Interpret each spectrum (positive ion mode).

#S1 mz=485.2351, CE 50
strong (>30%): 70.065 [C4H8N+] 84.081 [C5H10N+] 86.096 [C5H12N+]
medium (5-30%): 110.071 [C5H8N3+] 122.072 [C6H8N3+] 129.102 [C6H13N2O+] 130.087 [C6H12NO2+] 147.112 [C6H15N2O2+] 229.156 244.166 [C11H22N3O3+]
weak (<5%): 69.070 [C5H9+] 226.155 [C11H20N3O2+] 239.115
-> Ion C20H33N6O8+, likely [M+H]+ of C20H32N6O8; structure open. Class: Polypeptides. This scan alone may not settle the call. Confidence 0.92. Eluted at 11.5 min.

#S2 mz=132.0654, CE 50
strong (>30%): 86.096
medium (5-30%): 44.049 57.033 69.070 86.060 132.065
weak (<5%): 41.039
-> The ion is C5H10NO3+. Much of the strong signal is not assigned to this ion. The spectrum may be mixed. Eluted at 11.5 min.

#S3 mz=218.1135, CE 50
strong (>30%): 84.044 [C4H6NO+ (C4H10N2O3 lost)] 130.050 [C5H8NO3+ (C3H8N2O lost)] 147.077 [C5H11N2O3+ (C3H5NO lost)]
medium (5-30%): 60.956 63.902 72.081 [C4H10N+ (C4H6N2O4 lost)] 94.122 195.812
-> [M+H]+ of C8H15N3O4; probably Alanyl-l-glutamine, CC(N)C(=O)NC(CCC(N)=O)C(=O)O or a near isomer. Class: Carboxylic acids and derivatives. Confidence 0.71. Eluted at 11.5 min.
Possible structures for C8H15N3O4 [M+H]+ (probability): Alanyl-l-glutamine, CC(N)C(=O)NC(CCC(N)=O)C(=O)O (0.71); none of these (0.29)

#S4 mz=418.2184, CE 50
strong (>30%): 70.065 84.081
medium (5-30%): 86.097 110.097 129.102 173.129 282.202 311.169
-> Candidate ion formulas, none certain: C18H32N3O8+, score 0.62. The first would be C18H31N3O8 as [M+H]+. If C18H32N3O8+: fragments: 311.169 C13H27O8+, 282.202 C11H28N3O5+, 129.102 C6H13N2O+, 110.097 C7H12N+, 86.097 C5H12N+, 84.081 C5H10N+, 70.065 C4H8N+. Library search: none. Eluted at 11.5 min.

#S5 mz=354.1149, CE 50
strong (>30%): 86.096 [C5H12N+]
medium (5-30%): 69.070 [C5H9+] 70.065 [C4H8N+] 80.104 84.081 [C5H10N+] 151.983 [C3H6NO2S2+] 246.995
-> Ion C12H24N3O5S2+, likely [M+H]+ of C12H23N3O5S2; structure open. Class: Carboxylic acids and derivatives. This scan alone may not settle the call. Confidence 0.93. Eluted at 11.5 min.
Possible structures for C12H23N3O5S2 [M+H]+ (probability): CCC(C)C(N)C(=O)NC(CSSCC(N)C(=O)O)C(=O)O (in silico) (0.18); none of these (0.82)

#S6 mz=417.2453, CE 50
strong (>30%): 70.065 [C4H8N+]
medium (5-30%): 60.056 84.081 [C5H10N+] 86.096 [C5H12N+] 112.087 [C5H10N3+] 175.119 [C6H15N4O2+] 195.020 286.150 287.135 [C11H19N4O5+ (C6H14N2O lost)] 304.160 415.120 417.245 [C17H33N6O6+ (precursor)]
-> Tentatively Arg-Ile-Glu, CCC(C)C(NC(=O)C(N)CCCN=C(N)N)C(=O)NC(CCC(=O)O)C(=O)O or a related isomer (C17H32N6O6, [M+H]+). Confidence 0.51. Eluted at 11.5 min.

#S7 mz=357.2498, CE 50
strong (>30%): 70.065 [C4H8N+] 84.081 [C5H10N+] 357.251 [C17H33N4O4+ (precursor)]
medium (5-30%): 72.081 [C4H10N+] 110.071 [C5H8N3+] 124.076 [C7H10NO+] 142.086 [C7H12NO2+] 156.078 229.156 308.688
-> Ion C17H33N4O4+, likely [M+H]+ of C17H32N4O4; structure open. Confidence 0.74. Eluted at 11.5 min.

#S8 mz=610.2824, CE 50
strong (>30%): 70.065 [C4H8N+] 127.087 [C6H11N2O+]
medium (5-30%): 86.060 [C4H8NO+] 155.082 [C7H11N2O2+] 171.077 [C7H11N2O3+] 189.088 224.212 [C13H26N3+] 286.141 [C13H16N7O+] 361.744 456.210
weak (<5%): 73.883
-> Tentatively NCC(=O)N1CCCC1C(=O)N1CC(O)CC1C(=O)NCC(=O)N1CCCC1C(=O)N1CC(O)CC1C(=O)NCC(=O)O or a related isomer (C26H39N7O10, [M+H]+). Confidence 0.55. Eluted at 11.5 min.
Possible structures for C26H39N7O10 [M+H]+ (probability): NCC(=O)N1CCCC1C(=O)N1CC(O)CC1C(=O)NCC(=O)N1CCCC1C(=O)N1CC(O)CC1C(=O)NCC(=O)O (0.55); none of these (0.45)

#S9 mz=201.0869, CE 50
strong (>30%): 53.942 72.080 [C4H10N+ (C4H3NO4 lost)] 84.044 [C4H6NO+ (C4H7NO3 lost)] 86.096 [C5H12N+ (C3HNO4 lost)]
medium (5-30%): 94.966 187.898
-> The ion is C8H13N2O4+. This scan alone may not settle the call. Confidence 0.97. Eluted at 11.5 min.
Possible structures (probability): 4-amino-5-oxo-5-(prop-2-enoylamino)pentanoic acid, C=CC(=O)NC(=O)C(N)CCC(=O)O as [M+H]+ (0.05); 5-amino-5-oxo-2-(prop-2-enoylamino)pentanoic acid, C=CC(=O)NC(CCC(N)=O)C(=O)O as [M+H]+ (0.03); Alanine glutamate, CC(N)C(=O)NC(CCC(=O)O)C(=O)O as [M+H-H2O]+ (0.03); none of these (0.89)

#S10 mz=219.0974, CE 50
strong (>30%): 84.044 [C4H6NO+ (C4H9NO4 lost)] 102.055 [C4H8NO2+ (C4H7NO3 lost)] 130.050 [C5H8NO3+ (C3H7NO2 lost)] 148.060 [C5H10NO4+ (C3H5NO lost)]
medium (5-30%): 56.050 [C3H6N+ (C5H9NO5 lost)] 60.044 [C2H6NO+ (C6H9NO4 lost)] 72.081 [C4H10N+ (C4H5NO5 lost)] 74.060 [C3H8NO+ (C5H7NO4 lost)] 86.096 [C5H12N+ (C3H3NO5 lost)] 173.129
-> Tentatively Alanine glutamate, CC(N)C(=O)NC(CCC(=O)O)C(=O)O or a related isomer (C8H14N2O5, [M+H]+). Class: Carboxylic acids and derivatives. Confidence 0.68. Eluted at 11.5 min.
Possible structures for C8H14N2O5 [M+H]+ (probability): Alanine glutamate, CC(N)C(=O)NC(CCC(=O)O)C(=O)O (0.68); none of these (0.32)

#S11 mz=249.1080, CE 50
strong (>30%): 74.060 [C3H8NO+ (C6H9NO5 lost)] 84.044 [C4H6NO+ (C5H11NO5 lost)]
medium (5-30%): 56.049 [C3H6N+ (C6H11NO6 lost)] 58.065 [C3H8N+ (C6H9NO6 lost)] 70.065 [C4H8N+ (C5H9NO6 lost)] 102.055 [C4H8NO2+ (C5H9NO4 lost)] 130.050 [C5H8NO3+ (C4H9NO3 lost)] 148.060 [C5H10NO4+ (C4H7NO2 lost)]
-> [M+H]+ of C9H16N2O6; probably Thr-Glu, CC(O)C(N)C(=O)NC(CCC(=O)O)C(=O)O or a near isomer. Confidence 0.72. Eluted at 11.5 min.
Possible structures for C9H16N2O6 [M+H]+ (probability): Thr-Glu, CC(O)C(N)C(=O)NC(CCC(=O)O)C(=O)O (0.72); none of these (0.28)

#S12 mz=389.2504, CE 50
strong (>30%): 70.065 [C4H8N+] 74.060 [C3H8NO+] 84.081 [C5H10N+] 86.096 [C5H12N+] 175.119 [C6H15N4O2+] 276.167 [C10H22N5O4+ (C6H11NO lost)]
medium (5-30%): 56.050 [C3H6N+] 60.056 69.070 [C5H9+] 72.081 [C4H10N+] 86.060 [C4H8NO+] 112.087 [C5H10N3+] 115.087 [C5H11N2O+] 116.070 [C5H10NO2+] 129.102 [C6H13N2O+] 158.093 [C6H12N3O2+] 241.129 [C10H17N4O3+ (C6H16N2O2 lost)] 389.252 [C16H33N6O5+ (precursor)]
-> Tentatively Ile-Thr-Arg, CCC(C)C(N)C(=O)NC(C(=O)NC(CCCN=C(N)N)C(=O)O)C(C)O or a related isomer (C16H32N6O5, [M+H]+). Class: Polypeptides. Confidence 0.52. Eluted at 11.5 min.
Possible structures for C16H32N6O5 [M+H]+ (probability): Ile-Thr-Arg, CCC(C)C(N)C(=O)NC(C(=O)NC(CCCN=C(N)N)C(=O)O)C(C)O (0.33); leucylthreonylarginine, CC(C)CC(N)C(=O)NC(C(=O)NC(CCCN=C(N)N)C(=O)O)C(C)O (0.03); none of these (0.64)

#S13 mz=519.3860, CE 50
strong (>30%): 70.065 [C4H8N+] 84.081 [C5H10N+] 121.114 148.047 235.261 455.139
-> Ion C24H51N6O6+, likely [2M+H]+ of C12H25N3O3; structure open. Class: Carboxylic acids and derivatives. This ion alone may not settle the call. Confidence 0.88. Eluted at 11.5 min.

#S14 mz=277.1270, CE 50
strong (>30%): 70.065 [C4H8N+] 84.081 [C5H10N+ (C6H8N3NaO3 lost)] 178.059 [C6H9N3NaO2+ (C5H9NO lost)]
medium (5-30%): 55.912 76.875 149.842
-> Ion C11H18N4NaO3+, likely [M+Na]+ of C11H18N4O3; structure open. Class: Carboxylic acids and derivatives. This ion alone may not settle the call. Confidence 0.88. Eluted at 11.5 min.

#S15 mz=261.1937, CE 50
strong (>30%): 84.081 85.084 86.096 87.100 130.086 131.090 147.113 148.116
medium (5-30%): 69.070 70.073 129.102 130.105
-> Small ions: 147.113 C6H15N2O2+, 130.086 C6H12NO2+, 129.102 C6H13N2O+, 86.096 C5H12N+, 84.081 C5H10N+, 69.070 C5H9+. No formula scored well. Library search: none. The spectrum may be mixed. Eluted at 11.5 min.

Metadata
Species: Escherichia coli
Acquired on: Thermo Orbitrap Exploris 240
Dose: 4x MIC
Strain: clinical isolate
Time: 4 h
Material: culture supernatant
Data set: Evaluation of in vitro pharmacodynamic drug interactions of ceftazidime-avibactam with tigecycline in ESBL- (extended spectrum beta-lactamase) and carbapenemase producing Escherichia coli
